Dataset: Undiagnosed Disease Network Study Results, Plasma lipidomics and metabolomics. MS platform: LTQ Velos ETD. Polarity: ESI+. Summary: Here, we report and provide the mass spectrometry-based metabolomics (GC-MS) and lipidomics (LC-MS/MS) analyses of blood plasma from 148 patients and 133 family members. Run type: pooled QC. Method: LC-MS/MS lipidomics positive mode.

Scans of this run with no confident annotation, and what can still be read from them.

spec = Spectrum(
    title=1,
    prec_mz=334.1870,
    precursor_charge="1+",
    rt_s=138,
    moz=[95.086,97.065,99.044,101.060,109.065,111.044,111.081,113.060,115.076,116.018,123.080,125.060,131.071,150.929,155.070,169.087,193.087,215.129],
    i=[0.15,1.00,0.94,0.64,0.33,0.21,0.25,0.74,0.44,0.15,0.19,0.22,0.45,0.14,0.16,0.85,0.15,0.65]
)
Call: Ion C15H28NO7+, likely [M+NH4]+ of C15H24O7; structure open. This scan alone may not settle the call. (p = 0.73).
Fragment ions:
  95.086 C7H11+
  97.065 C6H9O+
  99.044 C5H7O2+
  101.060 C5H9O2+
  109.065 C7H9O+
  111.044 C6H7O2+
  111.081 C7H11O+
  113.060 C6H9O2+
  115.076 C6H11O2+
  123.080 C8H11O+
  125.060 C7H9O2+
  131.071 C6H11O3+
  155.070 C8H11O3+
  169.087 C9H13O3+
  215.129 C11H19O4+

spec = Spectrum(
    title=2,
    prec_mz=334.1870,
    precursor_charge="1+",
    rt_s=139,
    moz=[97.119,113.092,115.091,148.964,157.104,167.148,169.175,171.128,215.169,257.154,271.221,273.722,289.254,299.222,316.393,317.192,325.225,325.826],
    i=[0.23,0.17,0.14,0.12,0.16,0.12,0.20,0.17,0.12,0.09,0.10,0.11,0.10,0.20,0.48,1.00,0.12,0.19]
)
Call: Tentative composition C15H28NO7+. This scan alone may not settle the call. Much of the strong signal is not assigned to this ion.

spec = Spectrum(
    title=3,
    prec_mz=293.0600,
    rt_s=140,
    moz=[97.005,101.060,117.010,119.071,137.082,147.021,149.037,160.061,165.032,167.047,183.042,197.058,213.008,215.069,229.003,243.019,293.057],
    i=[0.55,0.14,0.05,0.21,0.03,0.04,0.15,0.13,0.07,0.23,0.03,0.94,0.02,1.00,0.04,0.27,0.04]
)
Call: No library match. No formula scored well. By mass alone: 101.060 C5H9O2+.

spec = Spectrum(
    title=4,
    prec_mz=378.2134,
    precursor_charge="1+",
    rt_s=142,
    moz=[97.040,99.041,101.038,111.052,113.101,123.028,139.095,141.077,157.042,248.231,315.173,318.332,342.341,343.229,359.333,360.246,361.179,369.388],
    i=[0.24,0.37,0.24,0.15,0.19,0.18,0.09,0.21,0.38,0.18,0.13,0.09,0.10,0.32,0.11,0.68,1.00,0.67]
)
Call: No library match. No formula scored well. By mass alone: 141.077 C5H9N4O+, 101.038 C8H5+, 97.040 C4H5N2O+.

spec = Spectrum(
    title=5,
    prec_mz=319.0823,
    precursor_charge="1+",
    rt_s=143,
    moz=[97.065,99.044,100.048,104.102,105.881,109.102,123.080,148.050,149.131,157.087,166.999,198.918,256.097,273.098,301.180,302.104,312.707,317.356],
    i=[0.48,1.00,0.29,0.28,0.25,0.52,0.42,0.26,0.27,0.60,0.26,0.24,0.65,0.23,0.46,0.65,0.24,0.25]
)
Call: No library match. No formula scored well. By mass alone: 109.102 C8H13+, 99.044 C5H7O2+, 97.065 C6H9O+.

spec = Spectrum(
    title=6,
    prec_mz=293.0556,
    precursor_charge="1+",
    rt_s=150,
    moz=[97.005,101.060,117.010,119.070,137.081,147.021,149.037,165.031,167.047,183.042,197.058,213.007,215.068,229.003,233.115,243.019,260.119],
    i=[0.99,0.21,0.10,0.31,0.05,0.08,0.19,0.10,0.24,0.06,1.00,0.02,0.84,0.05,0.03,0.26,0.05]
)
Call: Likely inorganic or metal-containing ion. This scan alone may not settle the call. (p = 0.78)

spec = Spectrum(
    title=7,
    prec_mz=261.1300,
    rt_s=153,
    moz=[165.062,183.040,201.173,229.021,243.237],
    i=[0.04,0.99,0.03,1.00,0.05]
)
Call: Tentative composition C10H22NaO6+. This ion alone may not settle the call. Much of the strong signal is not assigned to this ion.

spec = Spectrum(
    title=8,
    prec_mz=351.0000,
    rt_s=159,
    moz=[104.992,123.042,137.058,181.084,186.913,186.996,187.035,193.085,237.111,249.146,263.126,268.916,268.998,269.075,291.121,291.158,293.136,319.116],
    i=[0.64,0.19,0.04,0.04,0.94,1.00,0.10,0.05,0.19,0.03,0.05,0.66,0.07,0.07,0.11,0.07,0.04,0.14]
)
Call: Reads as salt cluster ion (C8H12O8Na5+). This scan alone may not settle the call. (p = 0.78)
